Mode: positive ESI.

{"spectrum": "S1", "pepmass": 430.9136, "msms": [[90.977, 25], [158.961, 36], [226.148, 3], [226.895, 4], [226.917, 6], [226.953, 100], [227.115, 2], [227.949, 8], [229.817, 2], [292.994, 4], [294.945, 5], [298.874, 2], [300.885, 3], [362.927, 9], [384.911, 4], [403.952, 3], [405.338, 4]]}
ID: Likely inorganic or metal-containing ion. Confidence 0.80. Eluted at 14 s.

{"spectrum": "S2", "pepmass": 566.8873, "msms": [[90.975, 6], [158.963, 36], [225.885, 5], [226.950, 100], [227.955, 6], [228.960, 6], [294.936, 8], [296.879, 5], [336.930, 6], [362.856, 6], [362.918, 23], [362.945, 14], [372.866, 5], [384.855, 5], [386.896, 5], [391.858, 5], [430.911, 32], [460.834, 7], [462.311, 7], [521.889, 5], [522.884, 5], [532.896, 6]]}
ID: Likely inorganic or metal-containing ion. Confidence 0.80. Eluted at 14 s.

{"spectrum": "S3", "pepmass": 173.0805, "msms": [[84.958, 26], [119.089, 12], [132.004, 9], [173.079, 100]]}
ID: Ion formula probably C8H13O4+. This ion alone may not settle the call. Eluted at 34 s.

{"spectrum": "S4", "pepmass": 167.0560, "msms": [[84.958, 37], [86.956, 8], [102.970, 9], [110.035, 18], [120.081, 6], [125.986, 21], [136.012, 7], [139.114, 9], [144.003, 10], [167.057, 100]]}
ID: Ion formula probably C6H7N4O2+. The call may need more than this one scan. Eluted at 42 s.

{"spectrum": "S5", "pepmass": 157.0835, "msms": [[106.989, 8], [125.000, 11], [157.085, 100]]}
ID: Composition C6H14NaO3+; not identified further. This ion alone may not settle the call. Eluted at 91 s.

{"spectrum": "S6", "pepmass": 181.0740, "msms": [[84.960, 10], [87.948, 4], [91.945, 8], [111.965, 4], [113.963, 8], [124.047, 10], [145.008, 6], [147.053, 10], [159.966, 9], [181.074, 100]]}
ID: Likely inorganic or metal-containing ion. A better scan would help confirm this. Confidence 0.71. Eluted at 108 s.

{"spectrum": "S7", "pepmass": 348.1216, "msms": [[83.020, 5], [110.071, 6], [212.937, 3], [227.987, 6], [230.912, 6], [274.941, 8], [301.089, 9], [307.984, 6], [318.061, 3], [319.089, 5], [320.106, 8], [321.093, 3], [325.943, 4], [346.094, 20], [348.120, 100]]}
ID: Ion formula probably C21H18NO4+. A better scan would help confirm this. Eluted at 149 s.

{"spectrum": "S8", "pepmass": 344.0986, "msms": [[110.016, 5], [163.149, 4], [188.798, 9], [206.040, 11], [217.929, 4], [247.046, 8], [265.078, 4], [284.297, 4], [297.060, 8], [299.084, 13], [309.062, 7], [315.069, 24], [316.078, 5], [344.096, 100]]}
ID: [M+H]+ of C18H15ClFN3O; best candidate, uncertain: Cc1ncc(CN)n1-c1ccc(Cl)cc1C(=O)c1ccccc1F. A better scan would help confirm this. Confidence 0.50. Eluted at 150 s.
Peaks:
  110.016: C3H6ClFN+
  297.060: C17H11ClFN2+ loss of CH5NO
  315.069: C17H13ClFN2O+ loss of CH3N
  344.096: C18H16ClFN3O+ precursor
Chance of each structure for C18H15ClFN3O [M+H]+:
  Cc1ncc(CN)n1-c1ccc(Cl)cc1C(=O)c1ccccc1F: 50%
  something else: 50%

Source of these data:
Organism: Homo sapiens
Instrument: maXis
Run type: standard
Title: DrugMetabolism
Keywords: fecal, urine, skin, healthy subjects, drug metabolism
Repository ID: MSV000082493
